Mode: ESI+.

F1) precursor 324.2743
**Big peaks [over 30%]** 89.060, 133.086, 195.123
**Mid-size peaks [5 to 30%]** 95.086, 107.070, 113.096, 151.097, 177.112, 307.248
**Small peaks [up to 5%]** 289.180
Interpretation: Precursor loses NH3 to 307.248. Fragments with one fitting formula: 151.097 C6H15O4+, 113.096 C7H13O+, 107.070 C4H11O3+, 95.086 C7H11+, 89.060 C4H9O2+. RT 9.6 min.

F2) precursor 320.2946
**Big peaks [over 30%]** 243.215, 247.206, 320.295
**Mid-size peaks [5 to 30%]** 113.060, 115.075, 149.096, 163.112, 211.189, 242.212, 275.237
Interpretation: Best ion formula, uncertain: C21H38NO+. The call may need more than this one scan. RT 9.4 min.
Annotated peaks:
  320.295 precursor
  275.237 C19H31O+ loss of C2H7N
  247.206 C17H27O+ loss of C4H11N
  163.112 C11H15O+
  149.096 C10H13O+

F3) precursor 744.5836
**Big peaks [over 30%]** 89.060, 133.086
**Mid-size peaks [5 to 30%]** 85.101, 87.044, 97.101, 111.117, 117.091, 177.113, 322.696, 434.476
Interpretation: Tentatively CCCCCCCCCCCCCCCCOCCOCCOCCOCCOCCOCCOCCOCCOCCOCCOCCO or a related isomer (C38H78O12, [M+NH4]+). Likely class: Organooxygen compounds. RT 11.9 min.
Ranked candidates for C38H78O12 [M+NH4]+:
  CCCCCCCCCCCCCCCCOCCOCCOCCOCCOCCOCCOCCOCCOCCOCCOCCO: 63%
  something else: 37%
Annotated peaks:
  177.113 C8H17O4+
  133.086 C6H13O3+
  117.091 C6H13O2+
  111.117 C8H15+
  97.101 C7H13+
  89.060 C4H9O2+
  87.044 C4H7O2+
  85.101 C6H13+

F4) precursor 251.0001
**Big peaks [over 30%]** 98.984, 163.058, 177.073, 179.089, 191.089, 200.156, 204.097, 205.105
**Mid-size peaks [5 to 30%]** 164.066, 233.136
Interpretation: Best ion formula, uncertain: C6H14Cl2O4P+. Some main peaks are unassigned, so the spectrum may be mixed. RT 9.4 min.

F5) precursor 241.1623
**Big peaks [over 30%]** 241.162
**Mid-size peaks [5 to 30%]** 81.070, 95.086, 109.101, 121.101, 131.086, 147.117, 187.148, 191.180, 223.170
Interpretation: Fragments with one fitting formula: 121.101 C9H13+, 109.101 C8H13+, 95.086 C7H11+, 81.070 C6H9+. RT 9.2 min.

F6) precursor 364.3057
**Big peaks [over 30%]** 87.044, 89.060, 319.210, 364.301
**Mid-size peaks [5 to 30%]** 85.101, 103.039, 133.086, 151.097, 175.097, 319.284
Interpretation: Precursor loses CH3NO to 319.284. Fragments with one fitting formula: 151.097 C6H15O4+, 133.086 C6H13O3+, 103.039 C4H7O3+, 89.060 C4H9O2+, 87.044 C4H7O2+, 85.101 C6H13+. RT 10.7 min.

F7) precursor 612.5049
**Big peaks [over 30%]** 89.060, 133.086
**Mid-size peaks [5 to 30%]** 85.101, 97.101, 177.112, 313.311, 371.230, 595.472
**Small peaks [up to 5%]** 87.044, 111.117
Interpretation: Tentatively CCCCCCCCCCCCCCCCOCCOCCOCCOCCOCCOCCOCCOCCO or a related isomer (C32H66O9, [M+NH4]+). Likely class: Organooxygen compounds. RT 12.0 min.
Ranked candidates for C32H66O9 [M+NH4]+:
  CCCCCCCCCCCCCCCCOCCOCCOCCOCCOCCOCCOCCOCCO: 54%
  something else: 46%
Annotated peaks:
  313.311 C20H41O2+
  111.117 C8H15+
  97.101 C7H13+
  87.044 C4H7O2+
  85.101 C6H13+

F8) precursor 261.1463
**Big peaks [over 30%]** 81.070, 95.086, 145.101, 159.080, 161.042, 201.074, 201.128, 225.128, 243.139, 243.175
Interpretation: Composition C14H22NaO3+; not identified further. Another ion of the same compound would help confirm this. RT 9.2 min.
Annotated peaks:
  201.128 C14H17O+ loss of H5NaO2
  159.080 C11H11O+
  145.101 C11H13+
  95.086 C7H11+
  81.070 C6H9+

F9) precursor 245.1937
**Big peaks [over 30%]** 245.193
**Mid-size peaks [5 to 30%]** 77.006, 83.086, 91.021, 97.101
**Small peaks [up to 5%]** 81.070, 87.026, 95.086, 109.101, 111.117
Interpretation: Likely formula C14H28OS ([M+H]+, ion C14H29OS+). RT 10.3 min.
Annotated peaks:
  245.193 precursor
  111.117 C8H15+
  109.101 C8H13+
  97.101 C7H13+
  95.086 C7H11+
  91.021 C3H7OS+
  87.026 C4H7S+
  83.086 C6H11+
  81.070 C6H9+
  77.006 C2H5OS+

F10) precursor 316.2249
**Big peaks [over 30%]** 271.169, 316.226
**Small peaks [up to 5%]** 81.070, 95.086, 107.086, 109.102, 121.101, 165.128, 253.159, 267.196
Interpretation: Composition C18H31NNaO2+; not identified further. Another ion of the same compound would help confirm this. RT 10.1 min.

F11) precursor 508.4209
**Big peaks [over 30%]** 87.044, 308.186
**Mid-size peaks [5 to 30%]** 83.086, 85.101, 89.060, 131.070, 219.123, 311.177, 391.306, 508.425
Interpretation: Fragments with one fitting formula: 131.070 C6H11O3+, 89.060 C4H9O2+, 87.044 C4H7O2+, 85.101 C6H13+, 83.086 C6H11+. RT 11.5 min.

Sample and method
Acquired on: Q Exactive
Study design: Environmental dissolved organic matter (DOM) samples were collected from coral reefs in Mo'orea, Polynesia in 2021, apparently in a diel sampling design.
This injection: run type: blank
Dataset: Moorea2021 Diel PearlJam Recharge
